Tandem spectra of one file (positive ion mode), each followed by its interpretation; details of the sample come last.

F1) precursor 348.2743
103.039 [100%] "C4H7O3+", 348.273 [81%] "precursor", 273.110 [17%], 104.071 [12%] "C4H10NO2+", 300.253 [6%], 146.081 [4%] "C6H12NO3+", 113.060 [3%], 57.070 [3%], 259.945 [2%], 195.137 [2%], 175.015 [2%]
Best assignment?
Tentative composition C18H38NO5+. Confidence 0.50. Observed at 2.5 min.

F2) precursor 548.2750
548.274 [100%] "precursor", 120.966 [83%], 184.073 [73%], 164.008 [47%] "C2H8NNaO4P+", 186.078 [39%], 185.077 [38%], 505.232 [37%], 407.255 [26%], 385.272 [26%], 93.070 [22%] "C7H9+", 86.097 [22%] "C5H12N+", 67.055 [20%] "C5H7+", 91.055 [19%] "C7H7+", 79.055 [19%] "C6H7+", 95.086 [14%] "C7H11+", 81.070 [13%] "C6H9+", 119.086 [11%] "C9H11+", 100.113 [10%] "C6H14N+", 187.081 [10%], 92.019 [9%], 59.050 [9%] "C3H7O+", 125.000 [9%], 127.004 [8%] "C5H3O4+", 107.086 [8%] "C8H11+", 105.070 [5%] "C8H9+", 131.085 [5%] "C10H11+", 104.107 [5%] "C5H14NO+", 89.060 [5%]
Which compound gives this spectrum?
Tentative composition C27H44NNaO7P+. Confidence 0.64. Observed at 3.0 min.

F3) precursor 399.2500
85.029 [100%] "C4H5O2+", 299.162 [29%] "C12H28O6P+", 199.073 [27%] "C6H16O5P+", 57.071 [21%] "C4H9+", 119.086 [19%] "C9H11+", 399.249 [16%] "precursor", 60.081 [15%], 231.078 [15%], 101.096 [14%] "C6H13O+", 59.061 [12%], 109.101 [11%] "C8H13+", 83.086 [6%] "C6H11+", 120.089 [6%], 92.024 [5%], 100.112 [4%], 69.070 [4%] "C5H9+", 143.010 [4%], 287.143 [4%], 99.044 [3%], 175.016 [3%], 81.071 [3%], 55.055 [3%], 69.909 [2%], 59.050 [2%]
What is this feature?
[M+H]+ of C18H39O7P, probably Tri(butoxyethyl)phosphate, CCCCOCCOP(=O)(OCCOCCCC)OCCOCCCC. Class: Organic phosphoric acids and derivatives. Confidence 0.89. Observed at 2.9 min.
Ranked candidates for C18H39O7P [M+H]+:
- Tri(butoxyethyl)phosphate, CCCCOCCOP(=O)(OCCOCCCC)OCCOCCCC (89%)
- not listed (11%)

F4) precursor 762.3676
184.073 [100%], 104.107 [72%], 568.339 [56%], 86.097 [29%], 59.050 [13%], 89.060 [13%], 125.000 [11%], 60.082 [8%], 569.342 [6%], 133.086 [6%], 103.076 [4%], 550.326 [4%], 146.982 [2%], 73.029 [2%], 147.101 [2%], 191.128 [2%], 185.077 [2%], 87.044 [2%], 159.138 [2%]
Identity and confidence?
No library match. No confident formula. Small ions: 133.086 C6H13O3+, 104.107 C5H14NO+, 89.060 C4H9O2+, 86.097 C5H12N+. Observed at 3.0 min.

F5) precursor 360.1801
163.075 [100%] "C10H11O2+", 105.034 [75%] "C7H5O+", 59.061 [18%], 81.071 [6%] "C6H9+", 95.086 [4%] "C7H11+", 91.055 [4%] "C7H7+", 79.055 [4%] "C6H7+", 119.086 [3%], 131.086 [3%], 109.102 [3%], 331.292 [3%], 151.111 [3%], 145.113 [3%], 300.752 [3%], 64.036 [2%], 136.035 [2%], 83.086 [2%]
Annotation?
[M+NH4]+ of C20H22O5; best candidate, uncertain: Di(propylene glycol) dibenzoate, CC(COCC(C)OC(=O)c1ccccc1)OC(=O)c1ccccc1. Class: Benzene and substituted derivatives. Confidence 0.60. Observed at 2.7 min.
Ranked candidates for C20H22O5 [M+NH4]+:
- Di(propylene glycol) dibenzoate, CC(COCC(C)OC(=O)c1ccccc1)OC(=O)c1ccccc1 (60%)
- 2-(2-benzoyloxypropoxy)propyl benzoate, CC(COC(=O)c1ccccc1)OCC(C)OC(=O)c1ccccc1 (14%)
- 2-(1-benzoyloxypropan-2-yloxy)propyl benzoate, CC(COC(=O)c1ccccc1)OC(C)COC(=O)c1ccccc1 (6%)
- 3-(3-benzoyloxypropoxy)propyl benzoate, O=C(OCCCOCCCOC(=O)c1ccccc1)c1ccccc1 (4%)
- not listed (16%)

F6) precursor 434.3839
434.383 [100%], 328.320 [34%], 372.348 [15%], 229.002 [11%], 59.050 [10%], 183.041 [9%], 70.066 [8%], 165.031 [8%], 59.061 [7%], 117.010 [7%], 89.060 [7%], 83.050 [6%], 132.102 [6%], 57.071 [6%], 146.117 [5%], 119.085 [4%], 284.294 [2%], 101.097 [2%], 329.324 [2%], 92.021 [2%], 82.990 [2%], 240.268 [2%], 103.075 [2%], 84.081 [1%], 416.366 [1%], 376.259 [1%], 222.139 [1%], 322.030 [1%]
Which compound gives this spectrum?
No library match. No confident formula. Small ions: 132.102 C6H14NO2+, 119.085 C9H11+, 101.097 C6H13O+, 89.060 C4H9O2+, 83.050 C5H7O+, 70.066 C4H8N+, 59.061 C2H7N2+, 59.050 C3H7O+, 57.071 C4H9+. Observed at 2.8 min.

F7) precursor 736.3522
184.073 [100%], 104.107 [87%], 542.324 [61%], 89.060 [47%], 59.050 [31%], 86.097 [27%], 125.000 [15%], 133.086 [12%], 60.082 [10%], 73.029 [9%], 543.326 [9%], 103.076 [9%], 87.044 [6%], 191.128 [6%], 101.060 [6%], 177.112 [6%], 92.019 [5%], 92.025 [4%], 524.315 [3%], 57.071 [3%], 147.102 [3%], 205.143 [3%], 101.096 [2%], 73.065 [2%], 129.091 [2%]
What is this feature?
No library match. No confident formula. Small ions: 104.107 C5H14NO+, 103.076 C5H11O2+, 101.060 C5H9O2+, 89.060 C4H9O2+, 87.044 C4H7O2+, 86.097 C5H12N+, 73.029 C3H5O2+. Observed at 2.7 min.

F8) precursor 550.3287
550.329 [100%] "precursor", 86.097 [79%] "C5H12N+", 163.015 [21%] "C5H8O4P+", 125.000 [19%] "C2H6O4P+", 71.074 [11%], 91.054 [8%] "C7H7+", 184.074 [8%] "C5H15NO4P+", 92.022 [6%], 195.036 [6%], 81.070 [5%] "C6H9+", 116.968 [5%], 67.055 [3%], 181.026 [2%], 105.070 [2%], 93.070 [2%], 95.086 [2%], 491.251 [2%], 79.055 [2%], 59.050 [2%], 121.102 [2%], 119.086 [2%], 98.984 [2%], 104.108 [2%]
What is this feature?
Tentative composition C30H49NO6P+. Class: Glycerophospholipids. Confidence 0.64. Observed at 2.9 min.
Ranked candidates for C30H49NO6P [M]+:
- CCC=CCC=CCC=CCC=CCC=CCC=CCCC(=O)OCC1COP(=O)(OCC[N+](C)(C)C)O1 (in silico) (9%)
- not listed (91%)

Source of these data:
Organism: Homo sapiens
Acquired on: Q-Exactive MS
Study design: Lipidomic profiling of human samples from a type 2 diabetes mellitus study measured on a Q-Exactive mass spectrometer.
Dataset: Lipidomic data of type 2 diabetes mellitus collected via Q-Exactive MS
